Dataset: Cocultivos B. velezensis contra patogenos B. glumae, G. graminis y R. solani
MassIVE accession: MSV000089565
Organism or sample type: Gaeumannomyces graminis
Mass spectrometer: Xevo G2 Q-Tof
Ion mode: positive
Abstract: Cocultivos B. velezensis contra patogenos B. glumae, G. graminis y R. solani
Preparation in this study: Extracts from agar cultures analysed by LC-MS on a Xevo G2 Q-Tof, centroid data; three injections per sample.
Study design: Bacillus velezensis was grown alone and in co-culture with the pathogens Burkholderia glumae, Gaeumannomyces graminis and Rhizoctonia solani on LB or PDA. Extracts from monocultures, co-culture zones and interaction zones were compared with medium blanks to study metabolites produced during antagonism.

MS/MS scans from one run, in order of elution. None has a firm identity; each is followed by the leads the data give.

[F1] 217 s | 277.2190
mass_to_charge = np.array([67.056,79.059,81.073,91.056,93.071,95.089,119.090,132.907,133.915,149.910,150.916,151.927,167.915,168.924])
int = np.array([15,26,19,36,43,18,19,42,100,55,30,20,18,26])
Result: Small ions: 93.071 C7H9+, 91.056 C7H7+. Possible markers: 91.056 (benzyl or tropylium).

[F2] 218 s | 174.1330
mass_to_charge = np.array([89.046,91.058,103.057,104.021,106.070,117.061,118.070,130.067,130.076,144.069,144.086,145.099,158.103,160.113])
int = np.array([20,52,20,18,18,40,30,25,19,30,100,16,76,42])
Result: Precursor loses C4H8 to 118.070, C5H8 to 106.070.

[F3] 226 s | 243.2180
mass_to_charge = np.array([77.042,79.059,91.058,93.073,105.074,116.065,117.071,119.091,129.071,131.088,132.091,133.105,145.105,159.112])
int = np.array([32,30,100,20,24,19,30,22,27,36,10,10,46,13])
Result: Unassigned.

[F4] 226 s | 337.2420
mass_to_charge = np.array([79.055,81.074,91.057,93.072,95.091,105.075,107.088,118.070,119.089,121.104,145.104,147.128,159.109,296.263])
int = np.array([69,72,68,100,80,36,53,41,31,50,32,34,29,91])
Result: Small ions: 79.055 C6H7+.

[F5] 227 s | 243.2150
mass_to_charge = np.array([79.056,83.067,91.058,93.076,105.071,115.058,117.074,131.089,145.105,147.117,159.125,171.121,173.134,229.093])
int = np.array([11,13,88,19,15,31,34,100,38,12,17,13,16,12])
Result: Ranked ion formulas (unconfirmed): C15H31S+ 0.26.

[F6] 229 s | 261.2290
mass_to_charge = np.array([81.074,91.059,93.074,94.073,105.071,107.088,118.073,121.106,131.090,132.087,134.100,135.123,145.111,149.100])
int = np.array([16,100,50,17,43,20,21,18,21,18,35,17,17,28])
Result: No annotation.

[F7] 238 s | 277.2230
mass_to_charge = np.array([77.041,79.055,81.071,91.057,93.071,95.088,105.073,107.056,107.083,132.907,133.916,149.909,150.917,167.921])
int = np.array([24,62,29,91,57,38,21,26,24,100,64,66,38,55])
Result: Unknown.

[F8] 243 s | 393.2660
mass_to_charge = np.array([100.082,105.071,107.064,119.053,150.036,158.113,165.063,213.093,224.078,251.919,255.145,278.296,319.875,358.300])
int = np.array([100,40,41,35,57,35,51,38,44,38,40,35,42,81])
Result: Small ions: 105.071 C8H9+.

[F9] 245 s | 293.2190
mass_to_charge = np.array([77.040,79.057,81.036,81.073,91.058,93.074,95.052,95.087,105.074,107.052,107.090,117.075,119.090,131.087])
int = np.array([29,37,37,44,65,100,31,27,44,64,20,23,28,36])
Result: Unassigned.

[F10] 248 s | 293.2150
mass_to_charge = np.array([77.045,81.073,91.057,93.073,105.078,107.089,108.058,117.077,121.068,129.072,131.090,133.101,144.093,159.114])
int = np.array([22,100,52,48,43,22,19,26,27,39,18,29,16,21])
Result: No annotation.

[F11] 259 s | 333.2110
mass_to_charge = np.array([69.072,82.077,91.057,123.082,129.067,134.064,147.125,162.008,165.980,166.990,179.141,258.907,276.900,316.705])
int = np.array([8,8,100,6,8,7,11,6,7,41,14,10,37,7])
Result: Small ions: 147.125 C5H15N4O+, 129.067 C5H9N2O2+.

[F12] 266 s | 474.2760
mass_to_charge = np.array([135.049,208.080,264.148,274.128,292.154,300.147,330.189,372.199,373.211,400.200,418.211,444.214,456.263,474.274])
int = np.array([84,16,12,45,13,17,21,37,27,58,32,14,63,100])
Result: Precursor loses C4H8 to 418.211.

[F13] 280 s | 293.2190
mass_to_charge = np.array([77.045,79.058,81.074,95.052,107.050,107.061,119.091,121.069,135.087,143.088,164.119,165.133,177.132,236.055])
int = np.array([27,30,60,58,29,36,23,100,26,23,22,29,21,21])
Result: Unknown.

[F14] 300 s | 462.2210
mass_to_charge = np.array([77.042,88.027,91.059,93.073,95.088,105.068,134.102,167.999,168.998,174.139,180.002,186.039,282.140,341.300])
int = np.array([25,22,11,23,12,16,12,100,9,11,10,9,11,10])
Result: Unknown.

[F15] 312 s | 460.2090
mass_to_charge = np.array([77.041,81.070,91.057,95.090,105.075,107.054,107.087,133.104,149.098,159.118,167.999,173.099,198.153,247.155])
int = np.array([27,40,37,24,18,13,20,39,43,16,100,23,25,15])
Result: Small ions: 159.118 C12H15+, 81.070 C6H9+.

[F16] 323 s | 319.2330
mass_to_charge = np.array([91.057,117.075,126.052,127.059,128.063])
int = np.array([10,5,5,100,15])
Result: Ranked ion formulas (unconfirmed): C17H35O3S+ 0.67. The first would be C17H34O3S as [M+H]+. Assuming C17H35O3S+: fragments: 127.059 C7H11S+, 117.075 C6H13S+.

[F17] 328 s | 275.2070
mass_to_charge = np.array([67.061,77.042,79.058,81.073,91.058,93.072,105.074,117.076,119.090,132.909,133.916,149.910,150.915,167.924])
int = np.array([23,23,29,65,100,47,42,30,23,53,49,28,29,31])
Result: No annotation.

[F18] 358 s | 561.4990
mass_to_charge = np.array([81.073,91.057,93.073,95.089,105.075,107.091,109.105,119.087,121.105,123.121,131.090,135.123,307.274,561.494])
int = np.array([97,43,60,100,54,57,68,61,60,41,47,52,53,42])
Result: Unknown.

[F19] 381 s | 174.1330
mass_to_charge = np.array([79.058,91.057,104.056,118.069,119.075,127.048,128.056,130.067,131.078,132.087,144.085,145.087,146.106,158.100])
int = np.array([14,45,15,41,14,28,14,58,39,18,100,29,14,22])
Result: Precursor loses C4H8 to 118.069.

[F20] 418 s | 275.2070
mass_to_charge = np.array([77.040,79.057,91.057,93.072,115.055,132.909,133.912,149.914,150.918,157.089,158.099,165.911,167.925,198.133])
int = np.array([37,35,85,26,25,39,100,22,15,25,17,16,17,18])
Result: Unknown.

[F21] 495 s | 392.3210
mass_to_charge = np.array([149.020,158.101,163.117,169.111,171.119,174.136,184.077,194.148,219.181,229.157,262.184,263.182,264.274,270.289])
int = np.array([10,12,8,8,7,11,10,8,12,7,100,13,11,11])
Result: Small ions: 174.136 C6H16N5O+.

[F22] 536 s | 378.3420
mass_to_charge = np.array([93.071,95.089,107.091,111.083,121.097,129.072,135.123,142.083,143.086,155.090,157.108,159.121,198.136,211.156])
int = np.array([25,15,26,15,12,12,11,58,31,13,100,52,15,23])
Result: Small ions: 121.097 C4H13N2O2+, 93.071 C7H9+.

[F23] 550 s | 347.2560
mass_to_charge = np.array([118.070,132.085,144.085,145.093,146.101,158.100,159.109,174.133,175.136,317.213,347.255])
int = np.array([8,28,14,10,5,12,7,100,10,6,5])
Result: The ion at 174.133 would be the monomer if this is a proton-bound dimer. Ranked ion formulas (unconfirmed): C21H35N2S+ 0.09.

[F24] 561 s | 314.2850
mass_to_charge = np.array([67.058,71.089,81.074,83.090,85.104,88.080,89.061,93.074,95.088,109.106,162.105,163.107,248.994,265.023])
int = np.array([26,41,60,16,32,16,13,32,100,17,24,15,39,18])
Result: Unknown.

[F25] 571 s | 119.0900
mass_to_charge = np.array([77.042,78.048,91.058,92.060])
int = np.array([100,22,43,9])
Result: Best ion formula, uncertain: C6H15S+. The call may need more than this one scan. Confidence 0.84.
Structure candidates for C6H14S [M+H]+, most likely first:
1,1-dimethylthiolane, CS1(C)CCCC1 (0.09)
C=CCS(C)(C)C (0.04)
Propyl sulfide, CCCSCCC (0.04)
CS(C)(C)C1CC1 (0.03)
none of these (0.80)
Fragment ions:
m/z 77.042 C3H9S+ (loss of C3H6)
m/z 91.058 C4H11S+ (loss of C2H4)

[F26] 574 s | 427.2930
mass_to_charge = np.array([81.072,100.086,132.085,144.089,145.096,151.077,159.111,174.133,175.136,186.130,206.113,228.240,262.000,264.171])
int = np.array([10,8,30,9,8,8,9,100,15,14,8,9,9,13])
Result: Small ions: 151.077 C9H11O2+.

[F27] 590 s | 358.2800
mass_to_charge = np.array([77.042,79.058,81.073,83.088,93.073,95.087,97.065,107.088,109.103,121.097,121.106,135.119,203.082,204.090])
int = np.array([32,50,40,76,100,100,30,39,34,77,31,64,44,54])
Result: Small ions: 135.119 C10H15+, 95.087 C7H11+.

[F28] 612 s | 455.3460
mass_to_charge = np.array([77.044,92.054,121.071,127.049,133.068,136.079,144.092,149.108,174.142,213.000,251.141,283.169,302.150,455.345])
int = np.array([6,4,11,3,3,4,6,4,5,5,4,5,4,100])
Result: Small ions: 149.108 C9H13N2+.

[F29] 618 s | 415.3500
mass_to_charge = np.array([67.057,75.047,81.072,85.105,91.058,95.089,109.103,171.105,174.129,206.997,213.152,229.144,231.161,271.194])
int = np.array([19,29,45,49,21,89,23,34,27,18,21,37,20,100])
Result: Small ions: 174.129 C12H16N+.
